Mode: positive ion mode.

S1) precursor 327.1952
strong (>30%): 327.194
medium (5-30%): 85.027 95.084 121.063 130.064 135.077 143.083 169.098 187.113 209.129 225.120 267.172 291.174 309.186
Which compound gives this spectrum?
Neutral losses: 2 H2O to 291.174, C2H4O2 to 267.172. Tentative composition C21H27O3+.

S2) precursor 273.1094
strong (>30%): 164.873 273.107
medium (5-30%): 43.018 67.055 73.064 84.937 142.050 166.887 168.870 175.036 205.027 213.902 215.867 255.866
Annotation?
Small ions: 142.050 C6H8NO3+, 67.055 C5H7+, 43.018 C2H3O+. Formula: undetermined. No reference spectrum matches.

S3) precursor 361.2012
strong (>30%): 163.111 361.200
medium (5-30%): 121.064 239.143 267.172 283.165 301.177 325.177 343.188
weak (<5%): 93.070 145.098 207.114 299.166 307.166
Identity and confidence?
Small ions: 93.070 C7H9+. Formula: undetermined. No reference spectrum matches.

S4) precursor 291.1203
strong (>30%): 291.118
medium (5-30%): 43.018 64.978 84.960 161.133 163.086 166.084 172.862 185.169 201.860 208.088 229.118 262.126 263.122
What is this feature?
Small ions: 161.133 C12H17+, 43.018 C2H3O+. Formula: undetermined. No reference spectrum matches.

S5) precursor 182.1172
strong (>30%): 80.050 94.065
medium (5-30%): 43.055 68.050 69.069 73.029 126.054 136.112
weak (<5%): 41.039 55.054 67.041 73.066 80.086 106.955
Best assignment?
Neutral losses: CH2O2 to 136.112. [M+H]+ of C10H15NO2; best candidate, uncertain: 4-methyl-2-(1h-pyrrol-1-yl)pentanoic acid, CC(C)CC(C(=O)O)n1cccc1. (p = 0.70).
Chance of each structure for C10H15NO2 [M+H]+: 4-methyl-2-(1h-pyrrol-1-yl)pentanoic acid, CC(C)CC(C(=O)O)n1cccc1, p=0.70; 3-methyl-2-(pyrrol-1-ylmethyl)butanoic acid, CC(C)C(Cn1cccc1)C(=O)O, p=0.03; not listed, p=0.27

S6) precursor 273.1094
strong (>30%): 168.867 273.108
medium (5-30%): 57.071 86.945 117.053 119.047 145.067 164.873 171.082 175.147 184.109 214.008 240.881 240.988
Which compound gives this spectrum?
Tentative composition C14H18NaO4+. Another ion of the same compound would help confirm this.

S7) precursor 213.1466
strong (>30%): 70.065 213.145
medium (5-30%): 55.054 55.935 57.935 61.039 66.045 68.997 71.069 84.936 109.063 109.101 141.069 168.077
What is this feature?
Small ions: 109.101 C8H13+, 55.054 C4H7+. Formula: undetermined. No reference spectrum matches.

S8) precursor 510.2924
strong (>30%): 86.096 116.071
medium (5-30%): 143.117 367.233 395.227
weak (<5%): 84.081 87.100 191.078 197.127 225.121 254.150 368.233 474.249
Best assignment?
Fragments: 395.227 C19H31N4O5+, 367.233 C18H31N4O4+, 116.071 C5H10NO2+, 86.096 C5H12N+. Likely formula C24H39N5O7 ([M+H]+, ion C24H40N5O7+). (p = 0.83).

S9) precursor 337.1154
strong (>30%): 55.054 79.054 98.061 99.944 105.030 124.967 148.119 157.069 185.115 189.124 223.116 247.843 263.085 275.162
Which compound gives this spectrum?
Small ions: 98.061 C5H8NO+, 79.054 C6H7+, 55.054 C4H7+. Formula: undetermined. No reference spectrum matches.

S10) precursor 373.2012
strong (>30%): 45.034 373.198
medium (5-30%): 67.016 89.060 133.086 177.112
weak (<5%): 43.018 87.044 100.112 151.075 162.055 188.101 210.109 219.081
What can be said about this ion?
Small ions: 133.086 C6H13O3+, 100.112 C6H14N+, 89.060 C4H9O2+, 87.044 C4H7O2+, 45.034 C2H5O+, 43.018 C2H3O+. Formula: undetermined. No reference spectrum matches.

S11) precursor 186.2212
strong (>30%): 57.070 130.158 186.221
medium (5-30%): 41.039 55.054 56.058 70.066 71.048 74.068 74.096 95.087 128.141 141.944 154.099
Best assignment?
Neutral losses: C4H8 to 130.158. Tentative formulas, best first: C12H28N+ (49% of fragment height). The first would be C12H27N as [M+H]+. If C12H28N+: main product ions: 130.158 C8H20N+, 57.070 C4H9+, 55.054 C4H7+, 41.039 C3H5+. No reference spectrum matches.

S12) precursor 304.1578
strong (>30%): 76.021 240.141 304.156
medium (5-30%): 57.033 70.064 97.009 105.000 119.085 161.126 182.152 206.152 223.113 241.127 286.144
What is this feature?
Neutral losses: CH2O2 + H2O to 240.141. Tentative composition C14H26NO4S+.

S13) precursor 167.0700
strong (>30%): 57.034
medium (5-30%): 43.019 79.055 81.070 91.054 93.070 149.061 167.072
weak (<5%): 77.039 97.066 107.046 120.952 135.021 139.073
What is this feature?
Neutral losses: C2H2O3 to 93.070. Tentative composition C9H11O3+. This spectrum alone may not be enough to confirm it. (p = 0.78).

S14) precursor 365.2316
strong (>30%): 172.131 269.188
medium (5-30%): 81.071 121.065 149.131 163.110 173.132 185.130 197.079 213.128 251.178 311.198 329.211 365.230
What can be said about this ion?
Neutral losses: 3 H2O to 311.198. Tentative composition C21H33O5+. This spectrum alone may not be enough to confirm it.

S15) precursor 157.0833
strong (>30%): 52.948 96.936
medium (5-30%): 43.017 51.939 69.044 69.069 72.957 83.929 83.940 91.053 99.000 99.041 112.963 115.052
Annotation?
Reads as inorganic or metal-containing ion. This scan alone may not settle the call. (p = 0.78).

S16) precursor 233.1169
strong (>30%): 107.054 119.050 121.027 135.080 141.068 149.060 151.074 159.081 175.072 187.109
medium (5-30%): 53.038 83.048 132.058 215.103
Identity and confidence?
Tentative composition C14H17O3+.

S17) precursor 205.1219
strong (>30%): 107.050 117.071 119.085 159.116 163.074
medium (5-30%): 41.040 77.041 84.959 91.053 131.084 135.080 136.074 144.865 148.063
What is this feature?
Neutral losses: C3H6 to 163.074, CH2O2 to 159.116. Tentative composition C13H17O2+. This spectrum alone may not be enough to confirm it. (p = 0.64).
Chance of each structure for C13H18O3 [M+H-H2O]+: 2-Hydroxyibuprofen, CC(C(=O)O)c1ccc(CC(C)(C)O)cc1, p=0.50; not listed, p=0.50

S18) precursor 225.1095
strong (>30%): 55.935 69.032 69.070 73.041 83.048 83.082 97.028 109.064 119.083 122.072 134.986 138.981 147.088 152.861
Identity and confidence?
Small ions: 69.070 C5H9+. Formula: undetermined. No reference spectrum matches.

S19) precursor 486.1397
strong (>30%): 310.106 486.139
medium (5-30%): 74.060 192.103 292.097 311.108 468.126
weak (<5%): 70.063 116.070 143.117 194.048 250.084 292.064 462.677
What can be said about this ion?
Neutral losses: C6H8O6 to 310.106. Tentatively O=C(CCc1nc(-c2ccc(O)cc2)c(-c2ccccc2)o1)OC1OC(C(=O)O)C(O)C(O)C1O or a related isomer (C24H23NO10, [M+H]+). (p = 0.51).
Chance of each structure for C24H23NO10 [M+H]+: O=C(CCc1nc(-c2ccc(O)cc2)c(-c2ccccc2)o1)OC1OC(C(=O)O)C(O)C(O)C1O, p=0.36; O=C(O)CCc1nc(-c2ccc(OC3OC(C(=O)O)C(O)C(O)C3O)cc2)c(-c2ccccc2)o1, p=0.14; not listed, p=0.50

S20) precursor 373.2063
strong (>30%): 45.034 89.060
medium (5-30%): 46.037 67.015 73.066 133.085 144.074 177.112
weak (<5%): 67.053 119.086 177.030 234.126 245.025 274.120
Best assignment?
Small ions: 89.060 C4H9O2+, 45.034 C2H5O+. Formula: undetermined. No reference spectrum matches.

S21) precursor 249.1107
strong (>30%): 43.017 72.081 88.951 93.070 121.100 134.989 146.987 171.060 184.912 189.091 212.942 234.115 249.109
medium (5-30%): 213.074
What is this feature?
Small ions: 93.070 C7H9+, 72.081 C4H10N+. Formula: undetermined. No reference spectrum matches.

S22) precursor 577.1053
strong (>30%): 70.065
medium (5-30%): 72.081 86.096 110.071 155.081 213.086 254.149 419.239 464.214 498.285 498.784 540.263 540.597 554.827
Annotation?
Small ions: 155.081 C7H11N2O2+, 86.096 C5H12N+, 72.081 C4H10N+, 70.065 C4H8N+. Tentative formulas, best first: C15H27N6O14P2+ (57% of fragment height); C23H21N4O14+ (57% of fragment height). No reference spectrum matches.

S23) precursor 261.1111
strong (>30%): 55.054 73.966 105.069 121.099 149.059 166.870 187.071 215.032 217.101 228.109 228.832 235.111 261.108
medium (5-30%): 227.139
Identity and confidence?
Small ions: 105.069 C8H9+, 55.054 C4H7+. Formula: undetermined. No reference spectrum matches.

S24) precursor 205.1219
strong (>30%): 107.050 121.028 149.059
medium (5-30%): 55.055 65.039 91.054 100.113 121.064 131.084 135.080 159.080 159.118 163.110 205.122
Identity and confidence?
Neutral losses: C2H6O to 159.080, C4H8 to 149.059. Fragment formulas: 159.080 C11H11O+, 149.059 C9H9O2+, 121.028 C7H5O2+, 107.050 C7H7O+. Likely formula C13H16O2 ([M+H]+, ion C13H17O2+). (p = 0.73).

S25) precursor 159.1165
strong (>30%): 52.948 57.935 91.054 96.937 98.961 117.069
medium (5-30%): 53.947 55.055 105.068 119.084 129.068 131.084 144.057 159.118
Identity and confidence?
Neutral losses: C2H4 to 131.084, C3H6 to 117.069, C5H8 to 91.054. Tentative composition C12H15+. This spectrum alone may not be enough to confirm it. Much of the strong signal is not assigned to this ion.

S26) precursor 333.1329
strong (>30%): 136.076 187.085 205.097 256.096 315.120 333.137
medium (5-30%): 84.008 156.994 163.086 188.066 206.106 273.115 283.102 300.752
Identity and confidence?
Small ions: 136.076 C8H10NO+, 84.008 C3H2NO2+. Formula: undetermined. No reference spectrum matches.

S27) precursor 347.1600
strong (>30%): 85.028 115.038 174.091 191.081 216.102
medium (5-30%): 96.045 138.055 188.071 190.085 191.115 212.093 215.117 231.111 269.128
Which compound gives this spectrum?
Neutral losses: C5H8O4 to 215.117. Fragments: 216.102 C13H14NO2+, 191.081 C10H11N2O2+. Tentative composition C18H23N2O5+. (p = 0.75).

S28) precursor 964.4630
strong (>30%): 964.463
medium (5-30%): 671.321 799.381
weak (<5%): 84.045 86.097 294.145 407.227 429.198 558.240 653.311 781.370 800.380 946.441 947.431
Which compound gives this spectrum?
Small ions: 86.097 C5H12N+, 84.045 C4H6NO+. Formula: undetermined. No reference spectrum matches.

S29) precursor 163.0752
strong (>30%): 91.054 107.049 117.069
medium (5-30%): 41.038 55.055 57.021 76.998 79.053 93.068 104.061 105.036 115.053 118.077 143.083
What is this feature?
Neutral losses: CH2O2 to 117.069. Tentative composition C10H11O2+. This spectrum alone may not be enough to confirm it. (p = 0.67).

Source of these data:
Organism or sample type: Homo sapiens
Acquired on: 6545 Q-TOF LC/MS
Study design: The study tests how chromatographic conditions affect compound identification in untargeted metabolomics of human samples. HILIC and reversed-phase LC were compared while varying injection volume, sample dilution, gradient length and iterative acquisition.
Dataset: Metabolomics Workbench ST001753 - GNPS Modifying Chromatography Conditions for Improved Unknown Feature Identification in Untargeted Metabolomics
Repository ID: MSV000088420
